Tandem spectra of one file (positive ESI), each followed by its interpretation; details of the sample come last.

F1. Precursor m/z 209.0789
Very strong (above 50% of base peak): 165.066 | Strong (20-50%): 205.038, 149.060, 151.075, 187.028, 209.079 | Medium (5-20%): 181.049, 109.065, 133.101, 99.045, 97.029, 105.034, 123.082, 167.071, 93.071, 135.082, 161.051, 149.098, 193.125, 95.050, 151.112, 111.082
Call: Low-mass fragments fit 167.071 C9H11O3+, 133.101 C10H13+, 109.065 C7H9O+, 99.045 C5H7O2+, 97.029 C5H5O2+, 95.050 C6H7O+. No confident formula. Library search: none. Elutes at 1.1 min.

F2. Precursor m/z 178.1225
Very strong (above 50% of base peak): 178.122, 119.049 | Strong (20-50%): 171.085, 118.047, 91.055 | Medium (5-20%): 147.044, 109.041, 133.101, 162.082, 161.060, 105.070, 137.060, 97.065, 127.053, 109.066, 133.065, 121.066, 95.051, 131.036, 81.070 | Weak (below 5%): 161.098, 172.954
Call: Ion formula C11H16NO+; adduct and structure open. Elutes at 0.9 min.

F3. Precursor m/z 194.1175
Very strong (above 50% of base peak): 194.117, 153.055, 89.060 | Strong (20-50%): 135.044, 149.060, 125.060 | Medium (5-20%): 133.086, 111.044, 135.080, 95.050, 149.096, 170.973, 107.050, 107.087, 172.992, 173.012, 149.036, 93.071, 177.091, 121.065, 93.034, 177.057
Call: Ion formula C11H16NO2+; adduct and structure open. Confidence 0.94. Elutes at 0.8 min.
Peaks: 93.034 C6H5O+ loss of C5H11NO; 93.071 C7H9+ loss of C4H7NO2; 95.050 C6H7O+ loss of C5H9NO; 107.050 C7H7O+ loss of C4H9NO; 111.044 C6H7O2+ loss of C5H9N; 121.065 C8H9O+ loss of C3H7NO; 125.060 C7H9O2+ loss of C4H7N; 135.044 C8H7O2+ loss of C3H9N; 149.060 C9H9O2+ loss of C2H7N; 149.096 C10H13O+ loss of CH3NO; 177.091 C11H13O2+ loss of NH3; 194.117 C11H16NO2+ precursor

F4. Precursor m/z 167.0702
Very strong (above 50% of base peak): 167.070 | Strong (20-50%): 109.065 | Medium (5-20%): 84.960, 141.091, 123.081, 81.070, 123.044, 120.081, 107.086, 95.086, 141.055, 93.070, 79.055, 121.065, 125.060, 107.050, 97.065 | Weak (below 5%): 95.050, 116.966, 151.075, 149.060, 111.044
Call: Mass differences fit C2H2O to 125.060, CH2O2 to 121.065, C2H2O3 to 93.070, C3H2O3 to 81.070. Low-mass fragments fit 141.055 C7H9O3+, 125.060 C7H9O2+, 123.044 C7H7O2+, 121.065 C8H9O+, 111.044 C6H7O2+, 109.065 C7H9O+, 107.086 C8H11+, 107.050 C7H7O+, 97.065 C6H9O+, 95.086 C7H11+, 95.050 C6H7O+, 93.070 C7H9+, 81.070 C6H9+, 79.055 C6H7+. No confident formula. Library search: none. Elutes at 0.9 min.

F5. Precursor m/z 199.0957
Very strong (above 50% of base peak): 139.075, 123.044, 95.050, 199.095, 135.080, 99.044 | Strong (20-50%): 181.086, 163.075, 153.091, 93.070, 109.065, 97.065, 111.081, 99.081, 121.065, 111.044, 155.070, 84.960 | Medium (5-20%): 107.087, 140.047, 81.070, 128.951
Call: Mass differences fit H2O to 181.086, 2 H2O to 163.075, CH2O2 to 153.091, C2H4O2 to 139.075. Low-mass fragments fit 155.070 C8H11O3+, 123.044 C7H7O2+, 121.065 C8H9O+, 111.081 C7H11O+, 111.044 C6H7O2+, 109.065 C7H9O+, 99.081 C6H11O+, 99.044 C5H7O2+, 97.065 C6H9O+, 95.050 C6H7O+, 93.070 C7H9+, 81.070 C6H9+. No confident formula. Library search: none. Elutes at 0.8 min.

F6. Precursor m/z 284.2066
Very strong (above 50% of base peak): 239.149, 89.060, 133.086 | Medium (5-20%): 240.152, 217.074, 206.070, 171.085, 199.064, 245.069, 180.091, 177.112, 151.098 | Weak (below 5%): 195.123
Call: Ion C12H30NO6+, likely [M+NH4]+ of C12H26O6; structure open. This scan alone may not settle the call. Confidence 0.80. Elutes at 1.0 min.
Structure candidates for C12H26O6 [M+NH4]+, most likely first: 25% 3,6,9,12,15-Pentaoxaheptadecan-1-ol, CCOCCOCCOCCOCCOCCO; 75% not listed
Peaks: 89.060 C4H9O2+ loss of C8H21NO4; 133.086 C6H13O3+ loss of C6H17NO3; 195.123 C8H19O5+ loss of C4H11NO; 239.149 C10H23O6+ loss of C2H7N

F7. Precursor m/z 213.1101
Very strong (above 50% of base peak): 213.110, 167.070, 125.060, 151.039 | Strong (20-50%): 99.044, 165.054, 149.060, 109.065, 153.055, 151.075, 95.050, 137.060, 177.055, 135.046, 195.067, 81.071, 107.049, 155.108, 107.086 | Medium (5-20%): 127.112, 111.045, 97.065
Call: Tentative composition C9H18NaO4+. The call may need more than this one scan. Elutes at 0.9 min.

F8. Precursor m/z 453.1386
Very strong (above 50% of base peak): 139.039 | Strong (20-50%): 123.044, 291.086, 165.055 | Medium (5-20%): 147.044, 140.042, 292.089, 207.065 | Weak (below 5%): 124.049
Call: Tentatively Catechin 7-O-glucopyranoside, OCC1OC(Oc2cc(O)c3c(c2)OC(c2ccc(O)c(O)c2)C(O)C3)C(O)C(O)C1O or a related isomer (C21H24O11, [M+H]+). Likely class: Flavonoids. Confidence 0.50. Elutes at 1.0 min.
Structure candidates for C21H24O11 [M+H]+, most likely first: 50% Catechin 7-O-glucopyranoside, OCC1OC(Oc2cc(O)c3c(c2)OC(c2ccc(O)c(O)c2)C(O)C3)C(O)C(O)C1O; 17% Catechin-5-O-glucoside, OCC1OC(Oc2cc(O)cc3c2CC(O)C(c2ccc(O)c(O)c2)O3)C(O)C(O)C1O; 7% Catechin 4'-O-glucopyranoside, OCC1OC(Oc2ccc(C3Oc4cc(O)cc(O)c4CC3O)cc2O)C(O)C(O)C1O; 5% Catechin 3'-glucoside, OCC1OC(Oc2cc(C3Oc4cc(O)cc(O)c4CC3O)ccc2O)C(O)C(O)C1O; 21% not listed
Peaks: 123.044 C7H7O2+; 139.039 C7H7O3+; 147.044 C9H7O2+; 165.055 C9H9O3+; 207.065 C11H11O4+; 291.086 C15H15O6+ loss of C6H10O5

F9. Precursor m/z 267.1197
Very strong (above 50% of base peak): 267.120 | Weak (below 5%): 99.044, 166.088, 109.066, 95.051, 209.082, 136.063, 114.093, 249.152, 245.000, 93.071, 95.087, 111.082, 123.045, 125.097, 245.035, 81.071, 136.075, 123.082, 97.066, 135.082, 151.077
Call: Low-mass fragments fit 99.044 C5H7O2+. No confident formula. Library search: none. Elutes at 1.1 min.

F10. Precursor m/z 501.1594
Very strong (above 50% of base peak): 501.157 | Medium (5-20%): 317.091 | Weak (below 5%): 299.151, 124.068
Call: Ion formula C20H30NaO13+; adduct and structure open. This scan alone may not settle the call. Elutes at 0.8 min.

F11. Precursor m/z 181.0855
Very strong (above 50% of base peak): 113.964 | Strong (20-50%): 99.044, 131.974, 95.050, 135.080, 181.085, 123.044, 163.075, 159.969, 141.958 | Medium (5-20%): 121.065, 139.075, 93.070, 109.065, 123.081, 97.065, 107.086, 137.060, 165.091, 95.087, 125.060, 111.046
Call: Tentative composition C10H13O3+. Confidence 0.67. Elutes at 0.9 min.
Peaks: 93.070 C7H9+ loss of C3H4O3; 95.050 C6H7O+ loss of C4H6O2; 97.065 C6H9O+ loss of C4H4O2; 99.044 C5H7O2+ loss of C5H6O; 107.086 C8H11+ loss of C2H2O3; 109.065 C7H9O+ loss of C3H4O2; 121.065 C8H9O+ loss of C2H4O2; 123.044 C7H7O2+ loss of C3H6O; 125.060 C7H9O2+ loss of C3H4O; 137.060 C8H9O2+ loss of C2H4O; 139.075 C8H11O2+ loss of C2H2O; 163.075 C10H11O2+ loss of H2O; 181.085 C10H13O3+ precursor

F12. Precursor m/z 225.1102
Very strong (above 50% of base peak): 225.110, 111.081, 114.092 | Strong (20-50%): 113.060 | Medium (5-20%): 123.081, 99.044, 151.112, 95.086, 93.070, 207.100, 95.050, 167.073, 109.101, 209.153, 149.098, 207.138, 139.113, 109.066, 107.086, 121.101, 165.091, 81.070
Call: Tentative composition C10H18NaO4+. Confidence 0.85. Elutes at 1.2 min.
Structure candidates for C10H18O4 [M+Na]+, most likely first: 12% Sebacic acid, O=C(O)CCCCCCCCC(=O)O; 88% not listed
Peaks: 81.070 C6H9+ loss of C4H9NaO4; 93.070 C7H9+ loss of C3H9NaO4; 95.050 C6H7O+ loss of C4H11NaO3; 95.086 C7H11+ loss of C3H7NaO4; 99.044 C5H7O2+ loss of C5H11NaO2; 107.086 C8H11+ loss of C2H7NaO4; 109.101 C8H13+ loss of C2H5NaO4; 111.081 C7H11O+ loss of C3H7NaO3; 113.060 C6H9O2+ loss of C4H9NaO2; 151.112 C10H15O+ loss of H3NaO3; 165.091 C10H13O2+ loss of H5NaO2; 207.100 C10H16NaO3+ loss of H2O; 225.110 C10H18NaO4+ precursor

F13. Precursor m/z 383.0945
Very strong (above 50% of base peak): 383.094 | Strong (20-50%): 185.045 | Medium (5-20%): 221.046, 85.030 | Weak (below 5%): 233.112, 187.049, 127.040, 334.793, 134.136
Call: Ion formula C15H20NaO10+; adduct and structure open. This scan alone may not settle the call. Elutes at 1.1 min.

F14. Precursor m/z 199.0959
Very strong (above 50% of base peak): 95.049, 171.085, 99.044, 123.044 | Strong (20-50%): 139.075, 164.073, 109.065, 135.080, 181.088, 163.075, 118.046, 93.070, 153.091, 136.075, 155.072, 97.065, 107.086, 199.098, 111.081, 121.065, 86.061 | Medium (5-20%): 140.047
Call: Ion C10H15O4+, likely [M+H]+ of C10H14O4; structure open. This scan alone may not settle the call. Confidence 0.88. Elutes at 0.9 min.
Peaks: 93.070 C7H9+ loss of C3H6O4; 95.049 C6H7O+ loss of C4H8O3; 97.065 C6H9O+ loss of C4H6O3; 99.044 C5H7O2+ loss of C5H8O2; 107.086 C8H11+ loss of C2H4O4; 109.065 C7H9O+ loss of C3H6O3; 111.081 C7H11O+ loss of C3H4O3; 121.065 C8H9O+ loss of C2H6O3; 123.044 C7H7O2+ loss of C3H8O2; 139.075 C8H11O2+ loss of C2H4O2; 140.047 C7H8O3+•; 153.091 C9H13O2+ loss of CH2O2; 163.075 C10H11O2+ loss of 2 H2O; 199.098 C10H15O4+ precursor

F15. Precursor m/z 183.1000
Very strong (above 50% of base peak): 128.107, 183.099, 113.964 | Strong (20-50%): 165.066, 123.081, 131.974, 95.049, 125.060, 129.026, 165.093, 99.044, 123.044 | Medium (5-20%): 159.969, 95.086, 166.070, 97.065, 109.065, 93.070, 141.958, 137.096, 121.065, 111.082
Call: Low-mass fragments fit 137.096 C9H13O+, 125.060 C7H9O2+, 123.044 C7H7O2+, 121.065 C8H9O+, 109.065 C7H9O+, 99.044 C5H7O2+, 97.065 C6H9O+, 95.086 C7H11+, 95.049 C6H7O+, 93.070 C7H9+. No confident formula. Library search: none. Elutes at 1.2 min.

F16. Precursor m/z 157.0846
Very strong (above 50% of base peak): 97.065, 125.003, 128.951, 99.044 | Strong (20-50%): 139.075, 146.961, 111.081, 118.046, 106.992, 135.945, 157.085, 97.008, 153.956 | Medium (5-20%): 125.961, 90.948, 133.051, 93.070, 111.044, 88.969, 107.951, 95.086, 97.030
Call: Mass differences fit H2O to 139.075. Low-mass fragments fit 111.081 C7H11O+, 111.044 C6H7O2+, 99.044 C5H7O2+, 97.065 C6H9O+, 95.086 C7H11+, 93.070 C7H9+. No confident formula. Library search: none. Elutes at 0.9 min.

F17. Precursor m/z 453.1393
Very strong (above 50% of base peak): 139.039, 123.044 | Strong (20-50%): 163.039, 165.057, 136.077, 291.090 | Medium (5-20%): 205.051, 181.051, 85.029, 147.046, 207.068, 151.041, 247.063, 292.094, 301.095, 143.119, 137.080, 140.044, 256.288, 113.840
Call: Ion C21H25O11+, likely [M+H]+ of C21H24O11; structure open. Likely class: Flavonoids. This scan alone may not settle the call. Confidence 0.86. Elutes at 1.2 min.
Structure candidates for C21H24O11 [M+H]+, most likely first: 16% Catechin-5-O-glucoside, OCC1OC(Oc2cc(O)cc3c2CC(O)C(c2ccc(O)c(O)c2)O3)C(O)C(O)C1O; 15% Catechin 7-O-glucopyranoside, OCC1OC(Oc2cc(O)c3c(c2)OC(c2ccc(O)c(O)c2)C(O)C3)C(O)C(O)C1O; 6% Catechin 3-O-glucose, OCC1OC(OC2Cc3c(O)cc(O)cc3OC2c2ccc(O)c(O)c2)C(O)C(O)C1O; 4% OCC1OC(CO)(OC2Cc3c(O)cc(O)cc3OC2c2ccc(O)c(O)c2)C(O)C1O; 4% Catechin 3'-glucoside, OCC1OC(Oc2cc(C3Oc4cc(O)cc(O)c4CC3O)ccc2O)C(O)C(O)C1O; 55% not listed
Peaks: 85.029 C4H5O2+; 123.044 C7H7O2+; 139.039 C7H7O3+; 163.039 C9H7O3+

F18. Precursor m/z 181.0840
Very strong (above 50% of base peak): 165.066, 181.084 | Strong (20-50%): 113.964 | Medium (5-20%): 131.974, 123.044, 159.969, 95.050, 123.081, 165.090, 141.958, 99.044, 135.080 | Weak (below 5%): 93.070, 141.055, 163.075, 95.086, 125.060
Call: Tentative composition C8H14NaO3+. The call may need more than this one scan. Much of the strong signal is not assigned to this ion. Elutes at 1.2 min.

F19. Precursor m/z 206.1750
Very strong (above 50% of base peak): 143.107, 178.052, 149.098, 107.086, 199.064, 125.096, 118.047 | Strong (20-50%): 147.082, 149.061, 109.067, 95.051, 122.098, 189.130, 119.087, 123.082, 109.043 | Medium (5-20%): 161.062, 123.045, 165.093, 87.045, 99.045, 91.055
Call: Ion C10H24NO3+, likely [M+NH4]+ of C10H20O3; structure open. Much of the strong signal is not assigned to this ion. Elutes at 1.0 min.

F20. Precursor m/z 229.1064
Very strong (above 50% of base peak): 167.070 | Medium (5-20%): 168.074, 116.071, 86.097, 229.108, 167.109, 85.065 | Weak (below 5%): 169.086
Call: Ion C11H17O5+, likely [M+H]+ of C11H16O5; structure open. This scan alone may not settle the call. Confidence 0.90. Elutes at 0.8 min.
Peaks: 85.065 C5H9O+ loss of C6H8O4; 167.070 C9H11O3+ loss of C2H6O2; 169.086 C9H13O3+ loss of C2H4O2; 229.108 C11H17O5+ precursor

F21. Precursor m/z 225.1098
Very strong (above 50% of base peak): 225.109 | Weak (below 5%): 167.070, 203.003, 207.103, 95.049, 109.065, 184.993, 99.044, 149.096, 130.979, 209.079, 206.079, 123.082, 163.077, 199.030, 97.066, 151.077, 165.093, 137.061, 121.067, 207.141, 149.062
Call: Tentative composition C10H18NaO4+. This scan alone may not settle the call. Elutes at 0.9 min.

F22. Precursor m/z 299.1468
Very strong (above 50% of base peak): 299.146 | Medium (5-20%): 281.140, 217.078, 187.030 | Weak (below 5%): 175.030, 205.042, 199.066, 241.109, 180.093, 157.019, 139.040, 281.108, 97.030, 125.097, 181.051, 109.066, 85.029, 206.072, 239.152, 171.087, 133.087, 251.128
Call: Low-mass fragments fit 171.087 C6H11N4O2+. No confident formula. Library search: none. Elutes at 1.0 min.

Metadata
Study organism: Bike
MS platform: Q Exactive
Preparation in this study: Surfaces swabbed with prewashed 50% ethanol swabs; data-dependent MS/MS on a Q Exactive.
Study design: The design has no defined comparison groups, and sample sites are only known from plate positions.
This injection: material: swab of bike, helmet or lock surface; extract: 50% ethanol swab; setting: bike and helmet surfaces
Title: Wide MS Course Human Habitat Group 1
